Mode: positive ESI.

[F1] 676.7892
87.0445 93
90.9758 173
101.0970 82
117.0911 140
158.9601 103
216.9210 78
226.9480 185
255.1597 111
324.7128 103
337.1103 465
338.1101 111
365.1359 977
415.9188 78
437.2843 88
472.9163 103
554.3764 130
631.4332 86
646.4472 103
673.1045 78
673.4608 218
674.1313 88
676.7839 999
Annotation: Low-mass fragments fit 117.0911 C6H13O2+, 87.0445 C4H7O2+. Retention time: 10.1 min.

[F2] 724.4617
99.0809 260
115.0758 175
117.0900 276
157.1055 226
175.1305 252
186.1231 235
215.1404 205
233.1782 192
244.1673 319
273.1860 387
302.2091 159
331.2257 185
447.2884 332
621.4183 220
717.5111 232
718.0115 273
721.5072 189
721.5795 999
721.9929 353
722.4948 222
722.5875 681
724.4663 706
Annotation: Low-mass fragments fit 115.0758 C6H11O2+, 99.0809 C6H11O+. Retention time: 8.2 min.

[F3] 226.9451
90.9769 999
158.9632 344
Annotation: Candidate ion formulas, none certain: C5H5KN2O2PS+, score 0.11. Retention time: 10.6 min.

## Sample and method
Organism: Homo sapiens
Acquired on: maXis
Material: feces
Study: Danone fermentation study
Keywords: fecal, fermentation, fermented foods
Repository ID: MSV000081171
